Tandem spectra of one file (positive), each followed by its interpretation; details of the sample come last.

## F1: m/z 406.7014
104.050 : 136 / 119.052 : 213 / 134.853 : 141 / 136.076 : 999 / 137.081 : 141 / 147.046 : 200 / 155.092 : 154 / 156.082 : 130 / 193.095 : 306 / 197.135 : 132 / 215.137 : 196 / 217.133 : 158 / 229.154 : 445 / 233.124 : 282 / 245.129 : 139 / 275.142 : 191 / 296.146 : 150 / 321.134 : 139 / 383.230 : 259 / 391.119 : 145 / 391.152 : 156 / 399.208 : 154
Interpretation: Small ions: 136.076 C8H10NO+, 104.050 C7H6N+. Possible markers: 136.076 (tyrosine immonium). No confident formula. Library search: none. RT = 4.2 min

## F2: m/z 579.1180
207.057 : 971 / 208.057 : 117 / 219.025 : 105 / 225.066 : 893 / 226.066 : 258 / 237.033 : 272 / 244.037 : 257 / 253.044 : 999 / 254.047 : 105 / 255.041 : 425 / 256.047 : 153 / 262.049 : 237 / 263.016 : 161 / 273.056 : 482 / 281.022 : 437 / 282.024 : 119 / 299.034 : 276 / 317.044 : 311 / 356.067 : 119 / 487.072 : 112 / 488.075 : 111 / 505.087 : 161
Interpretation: Ion formula probably C27H23N4O9S+. Estimated probability 0.75. RT = 4.9 min.
Peak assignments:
207.057 = C10H11N2OS+
208.057 = C5H10N3O6+
273.056 = C15H13O3S+

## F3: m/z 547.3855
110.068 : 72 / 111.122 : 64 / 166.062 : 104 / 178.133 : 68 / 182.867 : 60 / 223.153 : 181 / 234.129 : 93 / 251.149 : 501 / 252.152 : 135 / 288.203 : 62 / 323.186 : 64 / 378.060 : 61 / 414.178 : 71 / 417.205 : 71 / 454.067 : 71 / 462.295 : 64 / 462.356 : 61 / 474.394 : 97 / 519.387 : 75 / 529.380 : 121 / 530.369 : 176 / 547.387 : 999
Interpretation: Precursor loses CO to 519.387. No confident formula. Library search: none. RT = 5.4 min

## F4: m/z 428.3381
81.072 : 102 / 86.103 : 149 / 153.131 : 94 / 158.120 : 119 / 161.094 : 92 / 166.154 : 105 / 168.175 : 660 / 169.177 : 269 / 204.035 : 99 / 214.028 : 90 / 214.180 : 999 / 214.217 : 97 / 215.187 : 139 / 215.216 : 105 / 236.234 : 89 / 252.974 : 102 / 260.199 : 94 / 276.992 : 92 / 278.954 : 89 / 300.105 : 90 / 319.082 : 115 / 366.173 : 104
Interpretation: Small ions: 168.175 C11H22N+. Ranked ion formulas (unconfirmed): C24H46NO5+, score 0.24. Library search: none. RT = 5.5 min

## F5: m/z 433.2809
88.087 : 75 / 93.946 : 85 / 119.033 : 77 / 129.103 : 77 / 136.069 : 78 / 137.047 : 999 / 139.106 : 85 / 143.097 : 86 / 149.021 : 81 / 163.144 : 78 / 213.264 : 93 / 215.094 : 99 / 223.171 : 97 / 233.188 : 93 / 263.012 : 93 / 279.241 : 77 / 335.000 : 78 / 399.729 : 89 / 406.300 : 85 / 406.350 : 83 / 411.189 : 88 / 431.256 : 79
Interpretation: Small ions: 129.103 C6H13N2O+, 88.087 C3H10N3+. No confident formula. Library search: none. RT = 5.7 min

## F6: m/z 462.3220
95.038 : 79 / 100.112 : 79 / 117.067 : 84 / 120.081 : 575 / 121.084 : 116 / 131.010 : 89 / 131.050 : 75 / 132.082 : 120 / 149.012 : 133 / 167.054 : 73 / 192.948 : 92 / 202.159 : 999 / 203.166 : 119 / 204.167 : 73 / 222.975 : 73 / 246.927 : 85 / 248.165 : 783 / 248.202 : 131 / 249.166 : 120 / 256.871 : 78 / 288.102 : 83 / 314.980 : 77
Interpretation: Small ions: 120.081 C8H10N+, 100.112 C6H14N+. Possible markers: 120.081 (phenylalanine immonium). No confident formula. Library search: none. RT = 5.7 min

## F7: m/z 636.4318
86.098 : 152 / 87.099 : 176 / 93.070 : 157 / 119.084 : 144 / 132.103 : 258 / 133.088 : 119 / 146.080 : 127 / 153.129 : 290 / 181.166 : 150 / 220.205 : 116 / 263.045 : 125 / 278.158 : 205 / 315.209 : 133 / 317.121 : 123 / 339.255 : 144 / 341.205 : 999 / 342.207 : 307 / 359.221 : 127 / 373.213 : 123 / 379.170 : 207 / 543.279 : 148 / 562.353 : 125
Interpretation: Small ions: 146.080 C6H12NO3+, 93.070 C7H9+. No confident formula. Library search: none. RT = 7.5 min

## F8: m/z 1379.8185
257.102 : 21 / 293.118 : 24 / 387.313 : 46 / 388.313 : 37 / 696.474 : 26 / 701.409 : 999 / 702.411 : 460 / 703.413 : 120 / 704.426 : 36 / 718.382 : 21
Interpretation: Composition C68H124NaO26+; not identified further. Another ion of the same compound would help confirm this. Much of the strong signal is not assigned to this ion. RT = 7.6 min

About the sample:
Organism or sample type: Pseudomonas aeruginosa
Acquired on: maXis
Study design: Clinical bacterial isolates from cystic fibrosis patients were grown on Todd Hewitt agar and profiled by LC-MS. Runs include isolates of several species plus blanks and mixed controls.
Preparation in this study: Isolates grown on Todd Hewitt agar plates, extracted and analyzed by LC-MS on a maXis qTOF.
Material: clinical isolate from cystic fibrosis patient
Medium: Todd Hewitt agar
Project: CF Strains Todd Hewitt Agar
Keywords: Cystic fibrosis, bacterial isolates
